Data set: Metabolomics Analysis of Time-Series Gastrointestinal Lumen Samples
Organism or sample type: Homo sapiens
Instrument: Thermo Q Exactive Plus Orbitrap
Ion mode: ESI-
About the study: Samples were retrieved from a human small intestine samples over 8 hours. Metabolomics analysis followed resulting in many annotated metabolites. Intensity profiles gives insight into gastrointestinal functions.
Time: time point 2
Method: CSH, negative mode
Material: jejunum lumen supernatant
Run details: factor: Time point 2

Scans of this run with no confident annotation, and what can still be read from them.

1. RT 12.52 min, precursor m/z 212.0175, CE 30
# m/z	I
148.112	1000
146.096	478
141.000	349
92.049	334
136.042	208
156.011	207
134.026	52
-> Unknown. The spectrum may be mixed.

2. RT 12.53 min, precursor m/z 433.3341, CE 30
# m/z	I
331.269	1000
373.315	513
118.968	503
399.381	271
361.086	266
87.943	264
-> Best ion formula, uncertain: C27H45O4-. A better scan would help confirm this. Some main peaks are unassigned, so the spectrum may be mixed.

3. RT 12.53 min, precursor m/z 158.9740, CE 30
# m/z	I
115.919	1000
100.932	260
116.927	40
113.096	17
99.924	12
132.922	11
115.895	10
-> Reads as inorganic or metal-containing ion. Estimated probability 0.80.

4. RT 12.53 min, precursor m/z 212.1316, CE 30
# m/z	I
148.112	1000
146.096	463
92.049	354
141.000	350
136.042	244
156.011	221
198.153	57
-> No annotation. The spectrum may be mixed.

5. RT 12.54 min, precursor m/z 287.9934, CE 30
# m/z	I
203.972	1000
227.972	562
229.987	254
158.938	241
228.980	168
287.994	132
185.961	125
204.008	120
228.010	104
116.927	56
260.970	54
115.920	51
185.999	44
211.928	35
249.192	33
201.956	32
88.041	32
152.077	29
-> Reads as inorganic or metal-containing ion. Estimated probability 0.80. The spectrum may be mixed.

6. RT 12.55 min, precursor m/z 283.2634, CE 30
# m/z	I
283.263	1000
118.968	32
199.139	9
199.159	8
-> Ion formula C18H35O2-; adduct and structure open. A better scan would help confirm this.

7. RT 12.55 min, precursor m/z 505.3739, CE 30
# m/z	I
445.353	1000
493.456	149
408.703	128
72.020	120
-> Best ion formula, uncertain: C27H53O8-. A better scan would help confirm this.

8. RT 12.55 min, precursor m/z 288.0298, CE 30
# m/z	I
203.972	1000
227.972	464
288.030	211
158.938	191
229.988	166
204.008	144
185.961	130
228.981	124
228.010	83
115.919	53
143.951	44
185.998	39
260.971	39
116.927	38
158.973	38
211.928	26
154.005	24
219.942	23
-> Reads as inorganic or metal-containing ion. Estimated probability 0.80.

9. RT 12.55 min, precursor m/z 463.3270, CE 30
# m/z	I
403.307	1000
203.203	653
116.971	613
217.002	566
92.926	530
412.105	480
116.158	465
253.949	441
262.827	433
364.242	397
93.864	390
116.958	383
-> Best ion formula, uncertain: C24H47O8-. A better scan would help confirm this. Some main peaks are unassigned, so the spectrum may be mixed.

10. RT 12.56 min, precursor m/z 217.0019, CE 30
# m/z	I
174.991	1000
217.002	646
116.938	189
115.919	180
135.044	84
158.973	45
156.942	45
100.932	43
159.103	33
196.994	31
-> Reads as inorganic or metal-containing ion. A better scan would help confirm this. Estimated probability 0.78.

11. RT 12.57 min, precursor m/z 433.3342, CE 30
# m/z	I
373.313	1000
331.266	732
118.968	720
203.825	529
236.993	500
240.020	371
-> Best ion formula, uncertain: C27H45O4-. A better scan would help confirm this. Some main peaks are unassigned, so the spectrum may be mixed.

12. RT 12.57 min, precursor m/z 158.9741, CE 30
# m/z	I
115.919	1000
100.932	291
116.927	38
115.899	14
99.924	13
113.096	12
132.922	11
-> Reads as inorganic or metal-containing ion. Estimated probability 0.80.

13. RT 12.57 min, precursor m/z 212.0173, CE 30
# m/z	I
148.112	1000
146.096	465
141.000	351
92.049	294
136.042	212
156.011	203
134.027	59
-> No confident match or formula. The spectrum may be mixed.

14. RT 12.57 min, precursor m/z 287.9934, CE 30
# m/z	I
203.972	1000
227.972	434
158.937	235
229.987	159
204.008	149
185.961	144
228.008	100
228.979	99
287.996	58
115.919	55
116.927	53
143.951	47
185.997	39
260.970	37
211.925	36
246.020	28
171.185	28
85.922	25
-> Reads as inorganic or metal-containing ion. Estimated probability 0.80. The spectrum may be mixed.

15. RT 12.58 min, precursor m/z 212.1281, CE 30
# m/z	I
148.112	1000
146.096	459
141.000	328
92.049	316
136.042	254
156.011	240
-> Unassigned. The spectrum may be mixed.

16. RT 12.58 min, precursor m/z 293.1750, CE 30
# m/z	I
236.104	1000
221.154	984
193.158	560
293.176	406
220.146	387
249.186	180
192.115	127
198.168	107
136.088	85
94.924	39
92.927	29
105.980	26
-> Candidate ion formulas, none certain: C17H25O4- (76% of fragment height). Assuming C17H25O4-: assigned ions: 221.154 C14H21O2-, 193.158 C13H21O-. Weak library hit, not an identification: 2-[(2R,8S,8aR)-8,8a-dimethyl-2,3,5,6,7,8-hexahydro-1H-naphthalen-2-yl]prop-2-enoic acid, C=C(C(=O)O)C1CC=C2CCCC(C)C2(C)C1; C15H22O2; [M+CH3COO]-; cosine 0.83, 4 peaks.

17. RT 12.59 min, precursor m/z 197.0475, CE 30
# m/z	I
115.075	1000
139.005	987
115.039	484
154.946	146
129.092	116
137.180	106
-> No confident match or formula.

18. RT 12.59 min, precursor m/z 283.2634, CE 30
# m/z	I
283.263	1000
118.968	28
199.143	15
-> Ion formula C18H35O2-; adduct and structure open. A better scan would help confirm this.

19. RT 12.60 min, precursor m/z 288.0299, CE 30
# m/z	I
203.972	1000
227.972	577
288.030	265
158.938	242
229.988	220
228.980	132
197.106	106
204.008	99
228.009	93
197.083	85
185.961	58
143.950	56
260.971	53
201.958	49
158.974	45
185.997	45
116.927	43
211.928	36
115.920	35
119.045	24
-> Reads as inorganic or metal-containing ion. Estimated probability 0.80.
